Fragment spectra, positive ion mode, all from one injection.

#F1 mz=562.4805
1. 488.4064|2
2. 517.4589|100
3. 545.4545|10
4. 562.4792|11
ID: Best ion formula, uncertain: C35H64NO4+. RT = 7.6 min.
Peak formulas, by exact mass: 517.4589 C34H61O3+ | 545.4545 C35H61O4+ | 562.4792 C35H64NO4+ (precursor)

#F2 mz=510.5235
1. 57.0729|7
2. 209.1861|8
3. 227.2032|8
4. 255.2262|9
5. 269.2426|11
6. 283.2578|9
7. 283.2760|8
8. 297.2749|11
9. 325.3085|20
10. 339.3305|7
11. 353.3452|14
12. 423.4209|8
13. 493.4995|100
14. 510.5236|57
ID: Losses from the precursor: NH3 to 493.4995. Candidate ion formulas, none certain: C33H68NO2+ 0.72. If C33H68NO2+: fragment formulas: 493.4995 C33H65O2+, 423.4209 C28H55O2+, 325.3085 C21H41O2+. RT = 7.6 min

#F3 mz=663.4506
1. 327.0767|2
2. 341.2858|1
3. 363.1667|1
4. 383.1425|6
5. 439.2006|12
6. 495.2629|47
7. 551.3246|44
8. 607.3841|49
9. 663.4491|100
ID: Best ion formula, uncertain: C42H64O4P+. This ion alone may not settle the call. RT = 7.7 min

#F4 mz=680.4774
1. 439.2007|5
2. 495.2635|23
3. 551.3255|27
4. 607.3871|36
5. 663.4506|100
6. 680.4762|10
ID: Likely Tris(2,4-di-tert-butylphenyl)phosphate, CC(C)(C)c1ccc(OP(=O)(Oc2ccc(C(C)(C)C)cc2C(C)(C)C)Oc2ccc(C(C)(C)C)cc2C(C)(C)C)c(C(C)(C)C)c1 or a close isomer (C42H63O4P, [M+NH4]+). RT = 7.7 min.
Peak formulas, by exact mass: 439.2007 C26H32O4P+ | 495.2635 C30H40O4P+ | 551.3255 C34H48O4P+ | 663.4506 C42H64O4P+ | 680.4762 C42H67NO4P+ (precursor)
Chance of each structure for C42H63O4P [M+NH4]+: Tris(2,4-di-tert-butylphenyl)phosphate, CC(C)(C)c1ccc(OP(=O)(Oc2ccc(C(C)(C)C)cc2C(C)(C)C)Oc2ccc(C(C)(C)C)cc2C(C)(C)C)c(C(C)(C)C)c1 (0.36) | tris(3,5-ditert-butylphenyl) phosphate, CC(C)(C)c1cc(OP(=O)(Oc2cc(C(C)(C)C)cc(C(C)(C)C)c2)Oc2cc(C(C)(C)C)cc(C(C)(C)C)c2)cc(C(C)(C)C)c1 (0.04) | other (0.60)

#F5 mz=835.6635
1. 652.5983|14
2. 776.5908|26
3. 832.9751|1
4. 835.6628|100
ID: Likely the lipid SM 42:2;O2 (C47H93N2O6P, [M+Na]+). RT = 7.7 min.
Peak formulas, by exact mass: 776.5908 C44H84NNaO6P+ | 835.6628 C47H93N2NaO6P+ (precursor)

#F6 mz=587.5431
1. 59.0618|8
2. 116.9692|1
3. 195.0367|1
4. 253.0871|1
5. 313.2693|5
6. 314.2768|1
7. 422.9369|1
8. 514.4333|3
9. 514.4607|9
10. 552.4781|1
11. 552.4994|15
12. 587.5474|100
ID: Best ion formula, uncertain: C35H72NO5+. The selected precursor is its M+1 isotope peak. RT = 7.8 min

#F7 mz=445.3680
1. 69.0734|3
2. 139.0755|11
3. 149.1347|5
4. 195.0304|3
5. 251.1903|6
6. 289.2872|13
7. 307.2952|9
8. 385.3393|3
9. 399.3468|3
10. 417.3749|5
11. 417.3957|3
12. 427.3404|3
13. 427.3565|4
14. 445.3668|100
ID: Best ion formula, uncertain: C29H49O3+. This spectrum alone may not be enough to confirm it. RT = 7.9 min

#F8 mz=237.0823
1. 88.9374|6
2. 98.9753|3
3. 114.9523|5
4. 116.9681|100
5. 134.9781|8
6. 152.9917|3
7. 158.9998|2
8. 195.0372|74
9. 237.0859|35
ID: Reads as calcium adduct ion (CaC8H21O3S+). RT = 7.9 min

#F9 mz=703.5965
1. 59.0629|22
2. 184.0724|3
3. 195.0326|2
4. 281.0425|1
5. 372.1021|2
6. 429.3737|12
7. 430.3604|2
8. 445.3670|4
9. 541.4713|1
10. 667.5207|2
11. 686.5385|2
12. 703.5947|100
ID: Best ion formula, uncertain: C43H79N2O5+. This ion alone may not settle the call. RT = 8.0 min

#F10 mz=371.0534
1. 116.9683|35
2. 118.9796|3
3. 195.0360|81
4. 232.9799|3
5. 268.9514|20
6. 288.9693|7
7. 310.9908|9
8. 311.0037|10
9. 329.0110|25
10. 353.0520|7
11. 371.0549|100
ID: Reads as metal adduct ion. RT = 8.0 min

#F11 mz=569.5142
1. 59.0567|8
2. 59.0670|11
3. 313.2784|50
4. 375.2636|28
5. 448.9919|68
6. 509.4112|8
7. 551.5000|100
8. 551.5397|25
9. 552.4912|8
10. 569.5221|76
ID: Composition C35H69O5+; not identified further. This scan alone may not settle the call. RT = 8.0 min

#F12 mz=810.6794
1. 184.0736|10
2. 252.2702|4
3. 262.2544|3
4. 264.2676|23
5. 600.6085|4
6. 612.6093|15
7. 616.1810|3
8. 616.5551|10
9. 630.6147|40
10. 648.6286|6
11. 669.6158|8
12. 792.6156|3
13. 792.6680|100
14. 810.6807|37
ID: A weak lead: HexCer 42:2;O2, C48H91NO8, [M+H]+. RT = 8.0 min.
Peak formulas, by exact mass: 184.0736 C9H12O4+• | 264.2676 C18H34N+ | 612.6093 C42H78NO+ | 616.5551 C36H74NO6+ | 630.6147 C42H80NO2+ | 648.6286 C42H82NO3+ | 669.6158 C45H81O3+ | 792.6680 C48H90NO7+ | 810.6807 C48H92NO8+ (precursor)

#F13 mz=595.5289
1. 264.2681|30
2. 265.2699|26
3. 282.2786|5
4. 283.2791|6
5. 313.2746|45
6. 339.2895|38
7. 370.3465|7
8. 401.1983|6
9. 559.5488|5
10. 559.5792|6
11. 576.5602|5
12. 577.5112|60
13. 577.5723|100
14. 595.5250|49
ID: Best ion formula, uncertain: C37H71O5+. RT = 8.0 min

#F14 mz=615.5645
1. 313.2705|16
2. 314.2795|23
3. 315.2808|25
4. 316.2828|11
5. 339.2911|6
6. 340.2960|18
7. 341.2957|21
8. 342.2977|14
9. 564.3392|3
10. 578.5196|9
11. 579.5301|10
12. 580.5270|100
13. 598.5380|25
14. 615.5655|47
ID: Losses from the precursor: NH3 to 598.5380, H2O + NH3 to 580.5270. Candidate ion formulas, none certain: C36H75N2O5+ 0.69. If right, neutral C36H71NO5, [M+NH4]+. If C36H75N2O5+: main product ions: 598.5380 C36H72NO5+, 580.5270 C36H70NO4+, 315.2808 C21H35N2+. RT = 8.1 min

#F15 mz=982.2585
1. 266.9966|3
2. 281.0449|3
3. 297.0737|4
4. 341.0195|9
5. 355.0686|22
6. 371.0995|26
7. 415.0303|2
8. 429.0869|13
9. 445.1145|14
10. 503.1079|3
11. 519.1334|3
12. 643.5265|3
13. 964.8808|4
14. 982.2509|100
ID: Reads as siloxane background ion. RT = 8.1 min

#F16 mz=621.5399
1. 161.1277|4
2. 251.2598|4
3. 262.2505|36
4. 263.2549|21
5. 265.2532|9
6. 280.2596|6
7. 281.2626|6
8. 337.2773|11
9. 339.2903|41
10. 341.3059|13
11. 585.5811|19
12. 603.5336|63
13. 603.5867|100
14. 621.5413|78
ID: Best ion formula, uncertain: C39H73O5+. RT = 8.2 min

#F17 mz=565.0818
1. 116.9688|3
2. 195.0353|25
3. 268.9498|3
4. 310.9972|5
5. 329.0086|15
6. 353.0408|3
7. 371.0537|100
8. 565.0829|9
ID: Candidate ion formulas, none certain: C16H27N2O16P2+ 0.15. RT = 8.2 min

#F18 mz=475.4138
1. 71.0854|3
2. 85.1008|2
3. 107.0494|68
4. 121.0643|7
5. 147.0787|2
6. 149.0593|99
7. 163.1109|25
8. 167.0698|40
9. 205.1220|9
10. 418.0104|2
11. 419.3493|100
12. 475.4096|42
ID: Composition C31H55O3+; not identified further. Class: Fatty Acyls. RT = 8.2 min.
Peak formulas, by exact mass: 107.0494 C7H7O+ | 121.0643 C8H9O+ | 149.0593 C9H9O2+ | 163.1109 C11H15O+ | 167.0698 C9H11O3+ | 205.1220 C13H17O2+ | 475.4096 C31H55O3+ (precursor)

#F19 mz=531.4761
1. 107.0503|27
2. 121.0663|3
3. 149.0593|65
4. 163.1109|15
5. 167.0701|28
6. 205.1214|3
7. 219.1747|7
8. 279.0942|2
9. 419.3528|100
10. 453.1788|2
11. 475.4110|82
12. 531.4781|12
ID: Likely Irganox 1076, CCCCCCCCCCCCCCCCCCOC(=O)CCc1cc(C(C)(C)C)c(O)c(C(C)(C)C)c1 or a close isomer (C35H62O3, [M+H]+). RT = 8.2 min.
Peak formulas, by exact mass: 149.0593 C9H9O2+ | 163.1109 C11H15O+ | 167.0701 C9H11O3+ | 219.1747 C15H23O+ | 419.3528 C27H47O3+ | 531.4781 C35H63O3+ (precursor)
Chance of each structure for C35H62O3 [M+H]+: Irganox 1076, CCCCCCCCCCCCCCCCCCOC(=O)CCc1cc(C(C)(C)C)c(O)c(C(C)(C)C)c1 (0.77) | other (0.23)

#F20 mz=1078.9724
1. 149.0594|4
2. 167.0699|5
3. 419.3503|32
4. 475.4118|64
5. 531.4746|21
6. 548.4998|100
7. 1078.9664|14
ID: Best ion formula, uncertain: C70H128NO6+. This ion alone may not settle the call. Much of the strong signal is not assigned to this ion. RT = 8.3 min

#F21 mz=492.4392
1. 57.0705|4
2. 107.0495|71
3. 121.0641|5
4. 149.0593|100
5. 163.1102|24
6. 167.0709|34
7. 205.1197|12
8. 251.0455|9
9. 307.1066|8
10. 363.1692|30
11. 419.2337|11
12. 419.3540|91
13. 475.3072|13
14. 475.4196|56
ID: [M+NH4]+ of C31H54O3; a weak lead is octadecyl 3-(3-tert-butyl-4-hydroxyphenyl)propanoate, CCCCCCCCCCCCCCCCCCOC(=O)CCc1ccc(O)c(C(C)(C)C)c1 or something close to it. Class: Fatty Acyls. RT = 8.3 min.
Peak formulas, by exact mass: 107.0495 C7H7O+ | 121.0641 C8H9O+ | 149.0593 C9H9O2+ | 167.0709 C9H11O3+ | 419.3540 C27H47O3+
Chance of each structure for C31H54O3 [M+NH4]+: octadecyl 3-(3-tert-butyl-4-hydroxyphenyl)propanoate, CCCCCCCCCCCCCCCCCCOC(=O)CCc1ccc(O)c(C(C)(C)C)c1 (0.47) | tetradecyl 3-(3,5-ditert-butyl-4-hydroxyphenyl)propanoate, CCCCCCCCCCCCCCOC(=O)CCc1cc(C(C)(C)C)c(O)c(C(C)(C)C)c1 (0.10) | octadecan-2-yl 3-(3-tert-butyl-4-hydroxyphenyl)propanoate, CCCCCCCCCCCCCCCCC(C)OC(=O)CCc1ccc(O)c(C(C)(C)C)c1 (0.07) | octadecyl 3-(2-tert-butyl-4-hydroxyphenyl)propanoate, CCCCCCCCCCCCCCCCCCOC(=O)CCc1ccc(O)cc1C(C)(C)C (0.05) | other (0.31)

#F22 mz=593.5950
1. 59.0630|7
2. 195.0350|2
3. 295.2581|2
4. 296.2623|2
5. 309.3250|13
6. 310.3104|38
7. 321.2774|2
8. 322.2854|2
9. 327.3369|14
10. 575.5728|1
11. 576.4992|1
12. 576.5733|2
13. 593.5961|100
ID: Likely CCCCCCCCCCCCCCCCCC(=O)NCCNC(=O)CCCCCCCCCCCCCCCCC or a close isomer (C38H76N2O2, [M+H]+). RT = 8.3 min.
Peak formulas, by exact mass: 309.3250 C20H41N2+ | 310.3104 C20H40NO+ | 321.2774 C21H37O2+ | 327.3369 C20H43N2O+ | 576.5733 C38H74NO2+ | 593.5961 C38H77N2O2+ (precursor)
Chance of each structure for C38H76N2O2 [M+H]+: CCCCCCCCCCCCCCCCCC(=O)NCCNC(=O)CCCCCCCCCCCCCCCCC (0.73) | other (0.27)

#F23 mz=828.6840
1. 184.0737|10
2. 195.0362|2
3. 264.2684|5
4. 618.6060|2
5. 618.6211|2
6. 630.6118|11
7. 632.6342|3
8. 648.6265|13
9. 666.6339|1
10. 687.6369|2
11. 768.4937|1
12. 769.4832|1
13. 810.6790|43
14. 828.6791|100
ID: Losses from the precursor: H2O to 810.6790, C6H12O6 to 648.6265. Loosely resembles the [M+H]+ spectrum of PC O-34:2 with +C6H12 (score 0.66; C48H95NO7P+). RT = 8.3 min

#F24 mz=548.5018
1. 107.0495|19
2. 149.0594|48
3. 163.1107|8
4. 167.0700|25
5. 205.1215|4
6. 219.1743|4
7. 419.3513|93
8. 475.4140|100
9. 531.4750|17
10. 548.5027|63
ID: Likely Irganox 1076, CCCCCCCCCCCCCCCCCCOC(=O)CCc1cc(C(C)(C)C)c(O)c(C(C)(C)C)c1 or a close isomer (C35H62O3, [M+NH4]+). Class: Fatty Acyls. RT = 8.4 min.
Peak formulas, by exact mass: 107.0495 C7H7O+ | 149.0594 C9H9O2+ | 167.0700 C9H11O3+ | 219.1743 C15H23O+ | 419.3513 C27H47O3+ | 475.4140 C31H55O3+ | 531.4750 C35H63O3+ | 548.5027 C35H66NO3+ (precursor)
Chance of each structure for C35H62O3 [M+NH4]+: Irganox 1076, CCCCCCCCCCCCCCCCCCOC(=O)CCc1cc(C(C)(C)C)c(O)c(C(C)(C)C)c1 (0.77) | octadecyl 3-(2,3-ditert-butyl-4-hydroxyphenyl)propanoate, CCCCCCCCCCCCCCCCCCOC(=O)CCc1ccc(O)c(C(C)(C)C)c1C(C)(C)C (0.03) | other (0.20)

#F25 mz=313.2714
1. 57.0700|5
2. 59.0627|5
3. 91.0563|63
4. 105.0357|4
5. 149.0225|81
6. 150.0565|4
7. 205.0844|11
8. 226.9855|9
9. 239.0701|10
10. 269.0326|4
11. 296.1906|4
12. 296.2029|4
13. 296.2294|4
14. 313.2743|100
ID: Best ion formula, uncertain: C19H37O3+. May be an in-source fragment. RT = 8.5 min

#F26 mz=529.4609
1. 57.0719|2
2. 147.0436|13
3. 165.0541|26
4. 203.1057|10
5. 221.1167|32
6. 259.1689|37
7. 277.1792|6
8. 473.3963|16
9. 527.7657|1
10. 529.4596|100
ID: [M+H]+ of C35H60O3; a weak lead is CCCCCCCCCCCCCCCCCCOC(=O)C=Cc1cc(C(C)(C)C)c(O)c(C(C)(C)C)c1 or something close to it. RT = 8.5 min.
Peak formulas, by exact mass: 147.0436 C9H7O2+ | 165.0541 C9H9O3+ | 203.1057 C13H15O2+ | 221.1167 C13H17O3+ | 259.1689 C17H23O2+ | 277.1792 C17H25O3+ | 473.3963 C31H53O3+ | 529.4596 C35H61O3+ (precursor)
Chance of each structure for C35H60O3 [M+H]+: CCCCCCCCCCCCCCCCCCOC(=O)C=Cc1cc(C(C)(C)C)c(O)c(C(C)(C)C)c1 (0.67) | other (0.33)

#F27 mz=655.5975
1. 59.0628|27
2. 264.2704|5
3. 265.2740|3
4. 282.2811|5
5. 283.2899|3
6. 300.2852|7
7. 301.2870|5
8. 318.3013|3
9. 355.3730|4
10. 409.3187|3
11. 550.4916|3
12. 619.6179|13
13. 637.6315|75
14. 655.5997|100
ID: Composition C42H80NaO3+; not identified further. This ion alone may not settle the call. RT = 8.5 min

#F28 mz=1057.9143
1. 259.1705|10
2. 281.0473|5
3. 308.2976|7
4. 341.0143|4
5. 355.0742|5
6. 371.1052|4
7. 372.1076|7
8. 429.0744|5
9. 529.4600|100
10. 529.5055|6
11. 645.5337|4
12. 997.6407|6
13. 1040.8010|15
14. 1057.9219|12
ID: Best ion formula, uncertain: C70H121O6+. This ion alone may not settle the call. RT = 8.5 min

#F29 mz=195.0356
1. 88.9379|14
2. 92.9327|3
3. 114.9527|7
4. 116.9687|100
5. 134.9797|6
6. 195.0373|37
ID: Reads as inorganic or metal-containing ion. RT = 8.5 min

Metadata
Species: Mus musculus
Method: positive ion mode
Genotype: db/db diabetic
Material: Plasma
Health: diabetic
Title: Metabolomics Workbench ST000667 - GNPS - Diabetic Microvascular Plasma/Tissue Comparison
Tags: Metabolomics Workbench, ST000667, MS analysis
